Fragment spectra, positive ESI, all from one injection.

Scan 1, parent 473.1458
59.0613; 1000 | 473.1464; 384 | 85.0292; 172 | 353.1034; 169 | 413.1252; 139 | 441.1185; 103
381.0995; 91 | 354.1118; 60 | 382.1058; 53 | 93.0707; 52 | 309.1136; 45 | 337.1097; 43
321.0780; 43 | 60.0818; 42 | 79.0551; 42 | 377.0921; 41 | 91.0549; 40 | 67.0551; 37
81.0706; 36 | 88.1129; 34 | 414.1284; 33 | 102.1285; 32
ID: Mass differences fit C2H4O2 to 413.1252. Low-mass fragments fit 93.0707 C7H9+, 85.0292 C4H5O2+, 59.0613 C2H7N2+. Possible markers: 85.0292 (the acylcarnitine marker). Retention 3.0 min.

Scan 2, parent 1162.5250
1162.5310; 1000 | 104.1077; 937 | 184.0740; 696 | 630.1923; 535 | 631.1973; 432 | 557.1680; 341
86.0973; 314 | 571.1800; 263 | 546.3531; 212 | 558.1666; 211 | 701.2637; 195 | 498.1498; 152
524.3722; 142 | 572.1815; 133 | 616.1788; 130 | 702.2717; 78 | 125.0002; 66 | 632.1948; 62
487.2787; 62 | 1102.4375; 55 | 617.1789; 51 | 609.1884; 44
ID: Low-mass fragments fit 104.1077 C5H14NO+, 86.0973 C5H12N+. Possible markers: 104.1077 (choline). Retention 4.9 min.

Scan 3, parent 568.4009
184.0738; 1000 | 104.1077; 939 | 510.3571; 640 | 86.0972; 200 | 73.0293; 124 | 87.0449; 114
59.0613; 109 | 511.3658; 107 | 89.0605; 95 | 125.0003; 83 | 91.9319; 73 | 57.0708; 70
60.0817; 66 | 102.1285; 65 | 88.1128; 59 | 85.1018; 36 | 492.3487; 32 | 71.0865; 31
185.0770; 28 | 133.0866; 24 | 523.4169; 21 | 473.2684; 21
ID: Formula candidates: C28H59NO8P+ (90% of fragment height). Low-mass fragments fit 104.1077 C5H14NO+, 102.1285 C6H16N+, 89.0605 C4H9O2+, 88.1128 C5H14N+, 87.0449 C4H7O2+, 86.0972 C5H12N+, 73.0293 C3H5O2+, 60.0817 C3H10N+, 59.0613 C2H7N2+, 57.0708 C4H9+. Possible markers: 104.1077 (choline). Retention 4.4 min.

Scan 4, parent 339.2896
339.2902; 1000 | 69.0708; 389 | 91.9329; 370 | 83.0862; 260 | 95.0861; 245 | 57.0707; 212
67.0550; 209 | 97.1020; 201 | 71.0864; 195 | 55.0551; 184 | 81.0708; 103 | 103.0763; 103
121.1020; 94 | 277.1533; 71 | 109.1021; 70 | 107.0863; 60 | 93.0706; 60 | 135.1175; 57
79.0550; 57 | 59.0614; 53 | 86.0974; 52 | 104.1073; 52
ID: Low-mass fragments fit 135.1175 C10H15+, 121.1020 C9H13+, 109.1021 C8H13+, 107.0863 C8H11+, 104.1073 C5H14NO+, 97.1020 C7H13+, 95.0861 C7H11+, 93.0706 C7H9+, 86.0974 C5H12N+, 83.0862 C6H11+, 81.0708 C6H9+, 79.0550 C6H7+, 71.0864 C5H11+, 69.0708 C5H9+, 67.0550 C5H7+, 59.0614 C2H7N2+, 57.0707 C4H9+, 55.0551 C4H7+. Retention 4.0 min.

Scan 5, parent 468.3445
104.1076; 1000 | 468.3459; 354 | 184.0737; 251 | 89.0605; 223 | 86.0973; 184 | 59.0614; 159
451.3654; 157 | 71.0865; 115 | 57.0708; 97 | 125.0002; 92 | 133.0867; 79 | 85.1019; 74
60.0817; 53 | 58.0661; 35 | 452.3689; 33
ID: Likely the lipid LPC O-15:0 (C23H50NO6P, [M+H]+). Retention 4.0 min.
Fragment ions: 57.0708 C4H9+; 60.0817 C3H10N+; 71.0865 C5H11+; 85.1019 C6H13+; 86.0973 C5H12N+; 104.1076 C5H14NO+; 125.0002 C2H6O4P+; 468.3459 C23H51NO6P+ precursor

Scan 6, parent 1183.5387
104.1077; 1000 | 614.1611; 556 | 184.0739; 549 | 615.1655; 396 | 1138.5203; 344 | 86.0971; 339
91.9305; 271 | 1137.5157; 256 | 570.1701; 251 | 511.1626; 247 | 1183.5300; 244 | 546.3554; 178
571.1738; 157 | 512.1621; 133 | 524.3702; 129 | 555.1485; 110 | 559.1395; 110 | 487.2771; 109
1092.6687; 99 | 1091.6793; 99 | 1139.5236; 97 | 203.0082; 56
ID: Mass differences fit CH3NO to 1138.5203. Low-mass fragments fit 104.1077 C5H14NO+, 86.0971 C5H12N+. Possible markers: 104.1077 (choline). Retention 4.9 min.

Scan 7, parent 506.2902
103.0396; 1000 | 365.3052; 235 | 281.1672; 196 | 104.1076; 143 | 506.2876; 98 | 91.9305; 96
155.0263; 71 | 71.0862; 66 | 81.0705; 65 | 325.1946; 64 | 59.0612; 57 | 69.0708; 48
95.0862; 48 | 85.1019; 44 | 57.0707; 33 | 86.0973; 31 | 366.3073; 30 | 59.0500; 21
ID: Ion C25H45ClNO7+, likely [M+NH4]+ of C25H41ClO7; structure open. Likely class: Benzene and substituted derivatives. Retention 4.2 min.
Fragment ions: 69.0708 C5H9+; 71.0862 C5H11+; 81.0705 C6H9+; 85.1019 C6H13+; 95.0862 C7H11+; 103.0396 C4H7O3+; 155.0263 C8H8ClO+; 281.1672 C17H26ClO+; 325.1946 C19H30ClO2+ (loss of C6H15NO5); 365.3052 C23H41O3+ (loss of C2H4ClNO4); 506.2876 C25H45ClNO7+ precursor
Possible structures for C25H41ClO7 [M+NH4]+ (probability): 0.13 CCCCCCCCCc1ccc(OCCOCCOCCOCCOCC(=O)O)c(Cl)c1 (in silico); 0.87 not listed

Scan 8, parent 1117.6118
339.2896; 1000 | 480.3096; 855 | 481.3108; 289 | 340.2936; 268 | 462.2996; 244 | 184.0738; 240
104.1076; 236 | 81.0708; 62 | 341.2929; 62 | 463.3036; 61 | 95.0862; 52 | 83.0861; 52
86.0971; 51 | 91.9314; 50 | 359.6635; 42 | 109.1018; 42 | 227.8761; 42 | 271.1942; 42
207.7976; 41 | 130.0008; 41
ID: Low-mass fragments fit 104.1076 C5H14NO+, 95.0862 C7H11+, 86.0971 C5H12N+, 83.0861 C6H11+, 81.0708 C6H9+. Possible markers: 104.1076 (choline). Retention 4.2 min.

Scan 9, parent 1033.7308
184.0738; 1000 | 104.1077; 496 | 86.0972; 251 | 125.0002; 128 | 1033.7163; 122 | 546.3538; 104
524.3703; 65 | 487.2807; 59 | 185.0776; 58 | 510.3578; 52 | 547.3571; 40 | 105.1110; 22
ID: Low-mass fragments fit 104.1077 C5H14NO+, 86.0972 C5H12N+. Possible markers: 104.1077 (choline). Retention 4.9 min.

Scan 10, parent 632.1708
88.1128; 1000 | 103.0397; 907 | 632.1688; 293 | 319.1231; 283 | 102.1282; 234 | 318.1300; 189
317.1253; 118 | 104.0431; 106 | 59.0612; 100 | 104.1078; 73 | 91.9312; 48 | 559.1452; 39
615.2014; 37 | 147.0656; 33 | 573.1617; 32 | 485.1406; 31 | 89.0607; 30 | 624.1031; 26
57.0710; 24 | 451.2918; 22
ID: Low-mass fragments fit 104.1078 C5H14NO+, 103.0397 C4H7O3+, 102.1282 C6H16N+, 88.1128 C5H14N+, 59.0612 C2H7N2+. Retention 4.4 min.

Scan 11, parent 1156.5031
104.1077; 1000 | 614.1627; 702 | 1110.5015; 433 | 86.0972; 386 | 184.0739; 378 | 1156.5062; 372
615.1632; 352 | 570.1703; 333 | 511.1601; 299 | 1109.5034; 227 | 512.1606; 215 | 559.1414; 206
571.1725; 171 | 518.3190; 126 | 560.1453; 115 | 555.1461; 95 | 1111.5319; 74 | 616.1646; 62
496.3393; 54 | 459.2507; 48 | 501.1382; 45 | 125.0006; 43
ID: Mass differences fit CH2O2 to 1110.5015. Low-mass fragments fit 104.1077 C5H14NO+, 86.0972 C5H12N+. Possible markers: 104.1077 (choline). Retention 3.9 min.

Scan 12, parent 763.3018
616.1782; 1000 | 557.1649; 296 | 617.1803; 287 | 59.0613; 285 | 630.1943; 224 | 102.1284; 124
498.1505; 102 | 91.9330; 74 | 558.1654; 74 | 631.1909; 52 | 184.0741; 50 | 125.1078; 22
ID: Low-mass fragments fit 102.1284 C6H16N+, 59.0613 C2H7N2+. Retention 4.8 min.

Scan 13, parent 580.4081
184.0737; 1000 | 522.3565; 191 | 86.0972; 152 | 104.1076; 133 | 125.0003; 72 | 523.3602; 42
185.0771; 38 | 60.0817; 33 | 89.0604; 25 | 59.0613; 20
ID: Best ion formula, uncertain: C28H59N3O7P+. Retention 3.7 min.
Fragment ions: 86.0972 C5H12N+; 104.1076 C5H14NO+; 125.0003 C2H6O4P+; 522.3565 C26H53NO7P+ (loss of C2H6N2)

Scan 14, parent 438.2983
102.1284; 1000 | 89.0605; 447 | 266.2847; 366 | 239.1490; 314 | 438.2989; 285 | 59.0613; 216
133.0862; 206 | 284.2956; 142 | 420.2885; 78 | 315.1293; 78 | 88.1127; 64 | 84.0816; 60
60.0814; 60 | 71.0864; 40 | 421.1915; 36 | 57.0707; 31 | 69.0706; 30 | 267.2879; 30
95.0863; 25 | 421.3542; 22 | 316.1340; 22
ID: Best ion formula, uncertain: C21H45NO6P+. Retention 4.5 min.
Fragment ions: 60.0814 C3H10N+; 84.0816 C5H10N+; 88.1127 C5H14N+; 102.1284 C6H16N+; 266.2847 C18H36N+ (loss of C3H9O6P); 284.2956 C18H38NO+ (loss of C3H7O5P); 420.2885 C21H43NO5P+ (loss of H2O); 438.2989 C21H45NO6P+ precursor

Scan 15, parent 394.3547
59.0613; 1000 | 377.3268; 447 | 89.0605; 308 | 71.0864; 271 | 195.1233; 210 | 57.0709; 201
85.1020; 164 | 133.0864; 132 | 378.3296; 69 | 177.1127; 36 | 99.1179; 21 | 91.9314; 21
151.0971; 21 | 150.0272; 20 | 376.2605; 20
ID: Ion C21H48NO5+, likely [M+NH4]+ of C21H44O5; structure open. Likely class: Organooxygen compounds. Retention 4.0 min.
Fragment ions: 57.0709 C4H9+; 71.0864 C5H11+; 85.1020 C6H13+; 195.1233 C8H19O5+ (loss of C13H29N); 377.3268 C21H45O5+ (loss of NH3)
Possible structures for C21H44O5 [M+NH4]+ (probability): 0.31 2-[2-[2-(2-tridecoxyethoxy)ethoxy]ethoxy]ethanol, CCCCCCCCCCCCCOCCOCCOCCOCCO; 0.03 CCCCCCCCCCCC(C)OCCOCCOCCOCCO (in silico); 0.66 not listed

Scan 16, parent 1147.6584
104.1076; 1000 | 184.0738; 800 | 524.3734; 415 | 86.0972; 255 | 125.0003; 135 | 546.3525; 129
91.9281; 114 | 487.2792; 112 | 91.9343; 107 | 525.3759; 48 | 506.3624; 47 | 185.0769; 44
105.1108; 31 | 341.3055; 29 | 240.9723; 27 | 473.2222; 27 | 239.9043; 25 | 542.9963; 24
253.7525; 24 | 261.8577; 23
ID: Low-mass fragments fit 104.1076 C5H14NO+, 86.0972 C5H12N+. Possible markers: 104.1076 (choline). Retention 4.9 min.

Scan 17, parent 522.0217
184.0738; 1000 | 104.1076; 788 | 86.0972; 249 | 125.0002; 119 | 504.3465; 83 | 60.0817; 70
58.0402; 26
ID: Low-mass fragments fit 104.1076 C5H14NO+, 86.0972 C5H12N+, 60.0817 C3H10N+. Possible markers: 104.1076 (choline). Retention 4.0 min.

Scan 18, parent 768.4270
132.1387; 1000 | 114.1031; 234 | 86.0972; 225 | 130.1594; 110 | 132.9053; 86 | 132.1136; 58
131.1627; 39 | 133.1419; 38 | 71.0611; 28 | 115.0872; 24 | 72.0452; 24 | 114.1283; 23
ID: Low-mass fragments fit 132.1387 C7H18NO+, 132.1136 C5H14N3O+, 130.1594 C8H20N+, 86.0972 C5H12N+. Retention 4.1 min.

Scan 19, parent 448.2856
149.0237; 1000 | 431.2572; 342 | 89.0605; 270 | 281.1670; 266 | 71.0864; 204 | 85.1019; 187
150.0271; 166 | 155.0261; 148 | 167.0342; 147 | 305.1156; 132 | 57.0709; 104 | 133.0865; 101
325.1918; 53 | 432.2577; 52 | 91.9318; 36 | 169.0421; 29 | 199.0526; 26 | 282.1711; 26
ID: Low-mass fragments fit 89.0605 C4H9O2+, 85.1019 C6H13+, 71.0864 C5H11+, 57.0709 C4H9+. Possible markers: 89.0605 (polyethylene glycol unit). Retention 3.8 min.

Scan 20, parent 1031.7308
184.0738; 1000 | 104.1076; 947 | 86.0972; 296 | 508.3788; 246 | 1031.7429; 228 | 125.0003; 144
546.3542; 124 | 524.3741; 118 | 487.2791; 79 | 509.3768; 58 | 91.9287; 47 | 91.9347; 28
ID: Low-mass fragments fit 104.1076 C5H14NO+, 86.0972 C5H12N+. Possible markers: 104.1076 (choline). Retention 4.9 min.

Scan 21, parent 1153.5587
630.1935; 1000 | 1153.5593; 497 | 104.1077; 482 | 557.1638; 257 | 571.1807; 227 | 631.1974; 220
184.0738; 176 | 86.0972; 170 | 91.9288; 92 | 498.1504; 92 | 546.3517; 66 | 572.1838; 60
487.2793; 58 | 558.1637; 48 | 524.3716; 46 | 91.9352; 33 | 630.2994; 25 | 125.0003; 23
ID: Low-mass fragments fit 104.1077 C5H14NO+, 86.0972 C5H12N+. Possible markers: 104.1077 (choline). Retention 4.9 min.

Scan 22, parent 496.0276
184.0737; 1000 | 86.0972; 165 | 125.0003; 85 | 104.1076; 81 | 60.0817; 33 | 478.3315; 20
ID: Low-mass fragments fit 104.1076 C5H14NO+, 86.0972 C5H12N+. Retention 3.7 min.

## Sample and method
Organism or sample type: Homo sapiens
Acquired on: Q-Exactive
Study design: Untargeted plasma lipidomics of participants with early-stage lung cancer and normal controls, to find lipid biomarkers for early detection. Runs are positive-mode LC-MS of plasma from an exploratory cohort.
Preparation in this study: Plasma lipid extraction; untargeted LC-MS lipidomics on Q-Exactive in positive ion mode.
Method: positive mode LC-MS, Q-Exactive
Material: plasma
Clinical group: normal control
Project: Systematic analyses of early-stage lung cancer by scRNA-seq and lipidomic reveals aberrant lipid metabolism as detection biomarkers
